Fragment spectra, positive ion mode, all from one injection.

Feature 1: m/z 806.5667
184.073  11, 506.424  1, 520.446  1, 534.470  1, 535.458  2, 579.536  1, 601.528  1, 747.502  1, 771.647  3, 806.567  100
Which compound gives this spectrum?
Ion C46H81NO8P+, likely [M+H]+ of C46H80NO8P; structure open. Class: Glycerophospholipids. Estimated probability 0.80. tR 581 s.
Peak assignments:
  184.073 C5H15NO4P+
  520.446 C33H60O4+•
  579.536 C37H71O4+
  806.567 precursor

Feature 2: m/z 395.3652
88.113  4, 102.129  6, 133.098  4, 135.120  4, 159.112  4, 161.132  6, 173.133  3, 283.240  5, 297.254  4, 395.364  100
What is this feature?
Low-mass fragments fit 173.133 C13H17+, 161.132 C12H17+. tR 645 s.

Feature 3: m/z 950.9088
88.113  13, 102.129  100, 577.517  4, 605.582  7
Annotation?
Ion formula probably C60H120NO6+. Estimated probability 0.73. tR 657 s.

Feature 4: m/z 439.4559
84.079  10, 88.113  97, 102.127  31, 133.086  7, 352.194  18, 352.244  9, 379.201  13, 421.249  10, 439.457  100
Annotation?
Low-mass fragments fit 102.127 C6H16N+, 88.113 C5H14N+. tR 663 s.

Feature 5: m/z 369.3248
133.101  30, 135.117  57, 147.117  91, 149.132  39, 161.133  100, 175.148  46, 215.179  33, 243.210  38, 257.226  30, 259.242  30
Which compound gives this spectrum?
Low-mass fragments fit 161.133 C12H17+, 149.132 C11H17+, 147.117 C11H15+, 135.117 C10H15+, 133.101 C10H13+. Tentative formulas, best first: C25H41N2+ (96% of fragment height). tR 668 s.

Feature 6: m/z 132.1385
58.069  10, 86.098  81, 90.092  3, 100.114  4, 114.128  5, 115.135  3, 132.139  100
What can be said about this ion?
Ion formula probably C7H18NO+. This scan alone may not settle the call. tR 675 s.

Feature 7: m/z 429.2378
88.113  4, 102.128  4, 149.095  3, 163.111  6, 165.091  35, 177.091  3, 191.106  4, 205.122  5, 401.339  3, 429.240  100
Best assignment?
Low-mass fragments fit 102.128 C6H16N+. Tentative formulas, best first: C24H33N2O5+ (69% of fragment height). tR 721 s.

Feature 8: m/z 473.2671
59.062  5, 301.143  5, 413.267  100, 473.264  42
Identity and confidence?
Tentative formulas, best first: C23H41N2O6S+ (89% of fragment height). tR 793 s.

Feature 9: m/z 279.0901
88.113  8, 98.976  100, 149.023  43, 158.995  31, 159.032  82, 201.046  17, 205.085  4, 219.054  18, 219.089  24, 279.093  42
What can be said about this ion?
Reads as metal adduct ion. Estimated probability 0.56. tR 796 s.

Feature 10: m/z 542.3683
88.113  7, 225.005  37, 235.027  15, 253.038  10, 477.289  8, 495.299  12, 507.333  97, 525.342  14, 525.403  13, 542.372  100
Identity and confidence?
Losses from the precursor: NH3 to 525.342, H2O + NH3 to 507.333. tR 830 s.

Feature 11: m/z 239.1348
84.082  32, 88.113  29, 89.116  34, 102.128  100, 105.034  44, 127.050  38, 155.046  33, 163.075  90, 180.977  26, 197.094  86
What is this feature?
Low-mass fragments fit 84.082 C5H10N+. tR 862 s.

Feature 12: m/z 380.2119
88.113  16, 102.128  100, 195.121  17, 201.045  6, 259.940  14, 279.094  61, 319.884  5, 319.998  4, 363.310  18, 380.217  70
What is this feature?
Low-mass fragments fit 102.128 C6H16N+, 88.113 C5H14N+. tR 907 s.

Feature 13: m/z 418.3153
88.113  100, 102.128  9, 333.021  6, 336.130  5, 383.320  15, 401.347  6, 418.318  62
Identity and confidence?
Low-mass fragments fit 102.128 C6H16N+, 88.113 C5H14N+. tR 912 s.

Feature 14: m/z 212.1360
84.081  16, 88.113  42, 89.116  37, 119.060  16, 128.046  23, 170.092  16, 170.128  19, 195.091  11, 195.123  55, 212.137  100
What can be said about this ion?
Low-mass fragments fit 88.113 C5H14N+, 84.081 C5H10N+. tR 979 s.

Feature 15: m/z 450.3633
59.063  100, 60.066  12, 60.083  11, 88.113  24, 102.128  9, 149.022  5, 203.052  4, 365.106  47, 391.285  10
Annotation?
Low-mass fragments fit 102.128 C6H16N+, 88.113 C5H14N+. tR 1040 s.

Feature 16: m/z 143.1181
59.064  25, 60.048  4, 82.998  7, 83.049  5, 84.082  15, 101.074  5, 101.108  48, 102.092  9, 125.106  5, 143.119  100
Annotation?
Ion C7H15N2O+, likely [M+H]+ of C7H14N2O; structure open. Estimated probability 0.81. tR 1083 s.
Peak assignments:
  83.049 C5H7O+
  84.082 C5H10N+
  101.108 C5H13N2+
  102.092 C5H12NO+
  143.119 precursor

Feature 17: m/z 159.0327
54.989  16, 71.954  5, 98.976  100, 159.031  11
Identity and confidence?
Reads as inorganic or metal-containing ion. Estimated probability 0.80. tR 1083 s.

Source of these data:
Organism: Rattus norvegicus
Sample metadata: treatment: untrained control; method: RP LC-QTOF; material: plasma; strain: low responder to training (LRT); time: 106 week of age; sex: Female
Project: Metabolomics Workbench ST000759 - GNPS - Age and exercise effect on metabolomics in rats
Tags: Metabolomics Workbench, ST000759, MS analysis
